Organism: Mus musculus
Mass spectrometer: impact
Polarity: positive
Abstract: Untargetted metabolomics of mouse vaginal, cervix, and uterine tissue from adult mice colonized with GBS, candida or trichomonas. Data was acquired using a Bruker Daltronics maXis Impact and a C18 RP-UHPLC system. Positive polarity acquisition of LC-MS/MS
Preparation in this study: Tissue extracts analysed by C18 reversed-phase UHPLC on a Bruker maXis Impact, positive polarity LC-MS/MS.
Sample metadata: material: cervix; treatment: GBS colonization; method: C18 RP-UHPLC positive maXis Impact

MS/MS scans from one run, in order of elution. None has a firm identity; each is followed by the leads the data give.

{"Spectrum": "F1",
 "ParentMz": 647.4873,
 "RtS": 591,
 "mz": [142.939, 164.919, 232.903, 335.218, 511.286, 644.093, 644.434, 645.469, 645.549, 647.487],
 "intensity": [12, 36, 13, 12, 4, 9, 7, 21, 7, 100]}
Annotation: Ion formula probably C37H68NaO7+. A better scan would help confirm this.

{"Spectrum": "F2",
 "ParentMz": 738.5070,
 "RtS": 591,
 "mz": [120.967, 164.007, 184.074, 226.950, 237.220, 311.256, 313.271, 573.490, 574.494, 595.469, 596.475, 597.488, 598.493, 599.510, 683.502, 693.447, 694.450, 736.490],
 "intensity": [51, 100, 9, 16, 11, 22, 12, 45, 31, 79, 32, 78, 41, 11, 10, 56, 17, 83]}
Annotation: The ion is C41H73NO8P+.

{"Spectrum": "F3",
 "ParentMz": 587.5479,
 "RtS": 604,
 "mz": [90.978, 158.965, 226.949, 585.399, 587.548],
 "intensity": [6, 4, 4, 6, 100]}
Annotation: Reads as inorganic or metal-containing ion.

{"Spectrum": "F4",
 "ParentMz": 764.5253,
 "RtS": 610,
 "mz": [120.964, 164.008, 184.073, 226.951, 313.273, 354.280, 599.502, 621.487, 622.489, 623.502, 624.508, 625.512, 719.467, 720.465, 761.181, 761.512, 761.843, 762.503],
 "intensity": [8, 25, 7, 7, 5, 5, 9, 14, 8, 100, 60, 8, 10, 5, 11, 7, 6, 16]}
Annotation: The ion is C43H75NO8P+.

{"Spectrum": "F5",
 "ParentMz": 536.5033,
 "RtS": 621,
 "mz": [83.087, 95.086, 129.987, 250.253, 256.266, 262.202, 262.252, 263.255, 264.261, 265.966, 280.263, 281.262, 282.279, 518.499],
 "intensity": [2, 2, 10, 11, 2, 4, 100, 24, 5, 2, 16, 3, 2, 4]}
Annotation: Tentatively the lipid Cer 34:2;O2 (C34H65NO3, [M+H]+).
Assigned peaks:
250.253 C17H32N+
262.252 C18H32N+
280.263 C18H34NO+

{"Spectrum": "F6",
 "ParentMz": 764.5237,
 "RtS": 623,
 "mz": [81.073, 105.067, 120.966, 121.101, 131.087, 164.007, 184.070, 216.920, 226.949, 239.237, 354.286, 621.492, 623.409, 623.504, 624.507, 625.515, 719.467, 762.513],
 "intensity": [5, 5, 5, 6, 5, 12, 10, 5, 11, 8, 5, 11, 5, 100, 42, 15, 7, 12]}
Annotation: The ion is C43H75NO8P+. A better scan would help confirm this.

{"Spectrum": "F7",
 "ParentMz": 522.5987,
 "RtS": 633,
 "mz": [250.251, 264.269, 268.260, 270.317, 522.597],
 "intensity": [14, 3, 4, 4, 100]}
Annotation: Ion formula probably C36H76N+. A better scan would help confirm this.

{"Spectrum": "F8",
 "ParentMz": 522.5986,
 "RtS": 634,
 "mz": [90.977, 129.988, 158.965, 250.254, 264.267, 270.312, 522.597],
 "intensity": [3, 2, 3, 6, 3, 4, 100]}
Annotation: Ion formula probably C36H76N+. A better scan would help confirm this.

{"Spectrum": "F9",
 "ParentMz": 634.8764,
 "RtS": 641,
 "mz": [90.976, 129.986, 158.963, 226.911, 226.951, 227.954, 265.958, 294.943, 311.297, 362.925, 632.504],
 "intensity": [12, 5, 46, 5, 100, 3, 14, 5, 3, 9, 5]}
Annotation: Reads as inorganic or metal-containing ion.

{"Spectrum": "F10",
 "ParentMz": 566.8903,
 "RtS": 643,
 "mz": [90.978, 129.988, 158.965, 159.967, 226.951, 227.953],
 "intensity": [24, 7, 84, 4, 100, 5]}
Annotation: Reads as inorganic or metal-containing ion.

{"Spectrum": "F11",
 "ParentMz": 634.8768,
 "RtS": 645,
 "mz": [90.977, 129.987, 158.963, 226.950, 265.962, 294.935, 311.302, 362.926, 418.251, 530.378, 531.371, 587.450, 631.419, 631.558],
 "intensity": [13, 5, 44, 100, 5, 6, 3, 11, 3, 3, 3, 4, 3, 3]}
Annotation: Reads as inorganic or metal-containing ion.

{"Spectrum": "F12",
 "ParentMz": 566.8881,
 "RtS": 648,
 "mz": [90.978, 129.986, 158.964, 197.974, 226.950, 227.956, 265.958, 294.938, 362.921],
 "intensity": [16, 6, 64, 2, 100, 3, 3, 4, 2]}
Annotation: Reads as inorganic or metal-containing ion.

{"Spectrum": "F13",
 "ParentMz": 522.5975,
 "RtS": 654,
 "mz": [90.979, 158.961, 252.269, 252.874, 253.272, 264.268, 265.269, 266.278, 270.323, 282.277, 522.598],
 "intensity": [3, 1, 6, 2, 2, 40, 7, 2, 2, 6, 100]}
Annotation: Ion formula probably C36H76N+.

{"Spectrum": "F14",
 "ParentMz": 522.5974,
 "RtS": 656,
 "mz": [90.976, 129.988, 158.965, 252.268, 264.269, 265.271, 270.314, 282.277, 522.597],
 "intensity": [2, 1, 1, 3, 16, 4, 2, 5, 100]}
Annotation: Ion formula probably C36H76N+.

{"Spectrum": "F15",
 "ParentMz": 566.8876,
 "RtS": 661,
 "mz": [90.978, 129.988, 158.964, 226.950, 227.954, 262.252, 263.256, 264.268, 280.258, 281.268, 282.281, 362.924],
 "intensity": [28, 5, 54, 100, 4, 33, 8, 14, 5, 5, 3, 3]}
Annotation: Reads as inorganic or metal-containing ion.

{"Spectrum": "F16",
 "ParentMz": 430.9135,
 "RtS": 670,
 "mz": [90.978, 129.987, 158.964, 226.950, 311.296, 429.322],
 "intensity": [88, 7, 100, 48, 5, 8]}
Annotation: Likely salt cluster ion: C6H6O12Na7+.

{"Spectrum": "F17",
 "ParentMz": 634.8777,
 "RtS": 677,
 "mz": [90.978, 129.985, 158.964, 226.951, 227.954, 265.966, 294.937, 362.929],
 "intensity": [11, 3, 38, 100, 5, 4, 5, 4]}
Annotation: Reads as inorganic or metal-containing ion.

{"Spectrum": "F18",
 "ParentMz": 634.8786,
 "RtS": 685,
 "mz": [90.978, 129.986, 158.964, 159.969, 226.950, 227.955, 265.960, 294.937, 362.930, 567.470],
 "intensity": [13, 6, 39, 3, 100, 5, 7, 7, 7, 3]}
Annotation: Reads as inorganic or metal-containing ion.

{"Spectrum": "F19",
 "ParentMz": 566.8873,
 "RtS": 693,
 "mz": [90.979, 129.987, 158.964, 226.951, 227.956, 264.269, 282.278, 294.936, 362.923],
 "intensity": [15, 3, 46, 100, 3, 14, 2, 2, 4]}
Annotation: Reads as inorganic or metal-containing ion.

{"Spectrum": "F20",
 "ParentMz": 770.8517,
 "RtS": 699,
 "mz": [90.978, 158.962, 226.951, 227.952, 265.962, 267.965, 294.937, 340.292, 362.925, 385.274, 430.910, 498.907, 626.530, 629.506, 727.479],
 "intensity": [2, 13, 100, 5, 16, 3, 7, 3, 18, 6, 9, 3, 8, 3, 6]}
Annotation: Likely salt cluster ion: C11H7O18F6Na10+. A better scan would help confirm this.

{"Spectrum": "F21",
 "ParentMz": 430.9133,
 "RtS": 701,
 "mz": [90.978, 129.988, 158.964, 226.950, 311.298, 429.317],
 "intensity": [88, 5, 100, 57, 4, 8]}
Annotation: Likely salt cluster ion: C6H6O12Na7+.

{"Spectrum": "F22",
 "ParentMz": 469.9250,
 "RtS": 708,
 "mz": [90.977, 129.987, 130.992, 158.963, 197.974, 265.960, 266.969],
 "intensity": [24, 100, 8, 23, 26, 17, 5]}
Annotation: Reads as inorganic or metal-containing ion.

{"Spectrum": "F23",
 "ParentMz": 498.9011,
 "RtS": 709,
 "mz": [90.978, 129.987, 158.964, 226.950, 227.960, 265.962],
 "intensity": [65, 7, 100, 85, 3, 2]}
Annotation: Likely salt cluster ion: C7H3O10F6Na6+.

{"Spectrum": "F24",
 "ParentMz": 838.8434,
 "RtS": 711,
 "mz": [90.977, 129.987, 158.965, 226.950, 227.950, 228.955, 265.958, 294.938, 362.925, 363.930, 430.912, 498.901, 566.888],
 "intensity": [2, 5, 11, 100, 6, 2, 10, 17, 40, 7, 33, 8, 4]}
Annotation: Likely salt cluster ion: C12H8O20F6Na11+.

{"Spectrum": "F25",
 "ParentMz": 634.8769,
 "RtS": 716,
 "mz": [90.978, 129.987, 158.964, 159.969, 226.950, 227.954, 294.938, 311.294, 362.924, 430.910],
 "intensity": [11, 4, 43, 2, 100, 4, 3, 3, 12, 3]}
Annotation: Reads as inorganic or metal-containing ion.
